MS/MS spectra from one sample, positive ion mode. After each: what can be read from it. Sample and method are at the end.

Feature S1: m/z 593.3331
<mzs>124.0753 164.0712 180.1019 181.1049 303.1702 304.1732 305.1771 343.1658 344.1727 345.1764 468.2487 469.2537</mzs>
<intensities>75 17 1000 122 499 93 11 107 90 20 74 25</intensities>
[M+H]+ of C33H44N4O6; best candidate, uncertain: Urobilinogen, CCC1=C(C)C(Cc2[nH]c(Cc3[nH]c(CC4NC(=O)C(C)=C4CC)c(C)c3CCC(=O)O)c(CCC(=O)O)c2C)NC1=O. Retention time: 5.5 min.
Fragment ions: 468.2487: C26H34N3O5+; 343.1658: C19H23N2O4+; 303.1702: C17H23N2O3+; 180.1019: C10H14NO2+; 124.0753: C7H10NO+
Chance of each structure for C33H44N4O6 [M+H]+: Urobilinogen, CCC1=C(C)C(Cc2[nH]c(Cc3[nH]c(CC4NC(=O)C(C)=C4CC)c(C)c3CCC(=O)O)c(CCC(=O)O)c2C)NC1=O, p=0.65; CCC1=C(C)C(Cc2[nH]c(Cc3[nH]c(CC4NC(=O)C(CC)=C4C)c(C)c3CCC(=O)O)c(CCC(=O)O)c2C)NC1=O, p=0.06; not listed, p=0.29

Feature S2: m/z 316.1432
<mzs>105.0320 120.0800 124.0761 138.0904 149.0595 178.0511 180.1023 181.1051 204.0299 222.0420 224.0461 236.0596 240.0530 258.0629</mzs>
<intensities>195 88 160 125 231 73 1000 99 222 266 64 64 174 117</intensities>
Probably not a sample metabolite as such: calcium adduct ion, CaC13H26NO5+. Retention time: 5.5 min.

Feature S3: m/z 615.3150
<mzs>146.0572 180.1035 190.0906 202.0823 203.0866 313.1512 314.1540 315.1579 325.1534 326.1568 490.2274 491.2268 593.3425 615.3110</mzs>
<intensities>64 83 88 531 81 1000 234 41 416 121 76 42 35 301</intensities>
[M+Na]+ of C33H44N4O6, probably Urobilinogen, CCC1=C(C)C(Cc2[nH]c(Cc3[nH]c(CC4NC(=O)C(C)=C4CC)c(C)c3CCC(=O)O)c(CCC(=O)O)c2C)NC1=O. Retention time: 5.5 min.
Fragment ions: 615.3110: C33H44N4NaO6+ (precursor); 325.1534: C19H21N2O3+; 202.0823: C7H12N3O4+; 146.0572: C7H9NNaO+
Chance of each structure for C33H44N4O6 [M+Na]+: Urobilinogen, CCC1=C(C)C(Cc2[nH]c(Cc3[nH]c(CC4NC(=O)C(C)=C4CC)c(C)c3CCC(=O)O)c(CCC(=O)O)c2C)NC1=O, p=0.71; CCC1=C(C)C(Cc2[nH]c(Cc3[nH]c(CC4NC(=O)C(CC)=C4C)c(C)c3CCC(=O)O)c(CCC(=O)O)c2C)NC1=O, p=0.08; not listed, p=0.21

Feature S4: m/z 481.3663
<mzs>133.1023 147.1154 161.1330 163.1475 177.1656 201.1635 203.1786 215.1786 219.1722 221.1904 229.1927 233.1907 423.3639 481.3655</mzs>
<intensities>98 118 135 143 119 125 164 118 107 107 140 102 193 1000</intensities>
Ion C30H50NaO3+, likely [M+Na]+ of C30H50O3; structure open. Retention time: 7.4 min.
Fragment ions: 481.3655: C30H50NaO3+ (precursor); 233.1907: C16H25O+; 221.1904: C15H25O+; 219.1722: C13H24NaO+; 215.1786: C16H23+; 203.1786: C15H23+; 201.1635: C15H21+; 163.1475: C12H19+; 161.1330: C12H17+

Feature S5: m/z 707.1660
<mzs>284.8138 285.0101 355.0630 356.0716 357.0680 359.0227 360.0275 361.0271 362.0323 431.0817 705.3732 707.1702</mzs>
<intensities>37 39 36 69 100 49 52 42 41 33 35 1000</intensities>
Reads as siloxane background ion. This scan alone may not settle the call. Retention time: 9.5 min.

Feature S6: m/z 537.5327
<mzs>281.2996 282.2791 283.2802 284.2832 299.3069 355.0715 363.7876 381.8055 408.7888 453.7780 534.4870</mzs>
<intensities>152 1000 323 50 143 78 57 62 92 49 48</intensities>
[M+H]+ of C34H68N2O2; a weak lead is N-[2-(hexadecanoylamino)ethyl]hexadecanamide, CCCCCCCCCCCCCCCC(=O)NCCNC(=O)CCCCCCCCCCCCCCC or something close to it. Retention time: 9.6 min.
Fragment ions: 282.2791: C18H36NO+
Chance of each structure for C34H68N2O2 [M+H]+: N-[2-(hexadecanoylamino)ethyl]hexadecanamide, CCCCCCCCCCCCCCCC(=O)NCCNC(=O)CCCCCCCCCCCCCCC, p=0.64; not listed, p=0.36

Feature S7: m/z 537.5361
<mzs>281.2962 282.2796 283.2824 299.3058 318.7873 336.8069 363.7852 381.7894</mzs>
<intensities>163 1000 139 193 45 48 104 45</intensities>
[M+H]+ of C34H68N2O2; a weak lead is N-[2-(hexadecanoylamino)ethyl]hexadecanamide, CCCCCCCCCCCCCCCC(=O)NCCNC(=O)CCCCCCCCCCCCCCC or something close to it. Retention time: 9.6 min.
Fragment ions: 299.3058: C18H39N2O+; 282.2796: C18H36NO+
Chance of each structure for C34H68N2O2 [M+H]+: N-[2-(hexadecanoylamino)ethyl]hexadecanamide, CCCCCCCCCCCCCCCC(=O)NCCNC(=O)CCCCCCCCCCCCCCC, p=0.64; not listed, p=0.36

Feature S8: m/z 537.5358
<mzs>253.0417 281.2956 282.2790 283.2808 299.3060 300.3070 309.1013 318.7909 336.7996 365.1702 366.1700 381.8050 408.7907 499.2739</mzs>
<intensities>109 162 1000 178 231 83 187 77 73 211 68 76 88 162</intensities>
Likely N-[2-(hexadecanoylamino)ethyl]hexadecanamide, CCCCCCCCCCCCCCCC(=O)NCCNC(=O)CCCCCCCCCCCCCCC or a close isomer (C34H68N2O2, [M+H]+). Retention time: 9.8 min.
Fragment ions: 299.3060: C18H39N2O+; 282.2790: C18H36NO+; 281.2956: C18H37N2+
Chance of each structure for C34H68N2O2 [M+H]+: N-[2-(hexadecanoylamino)ethyl]hexadecanamide, CCCCCCCCCCCCCCCC(=O)NCCNC(=O)CCCCCCCCCCCCCCC, p=0.71; not listed, p=0.29

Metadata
Source: Acinonyx jubatus
MS platform: maXis
Preparation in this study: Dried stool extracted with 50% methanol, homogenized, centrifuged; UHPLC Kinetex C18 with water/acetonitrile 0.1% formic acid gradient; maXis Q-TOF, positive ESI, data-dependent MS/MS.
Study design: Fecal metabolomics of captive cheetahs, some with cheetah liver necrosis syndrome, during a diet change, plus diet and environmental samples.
Health: unhealthy (liver necrosis syndrome or other condition)
Material: feces
Treatment: Special Beef diet
Dataset: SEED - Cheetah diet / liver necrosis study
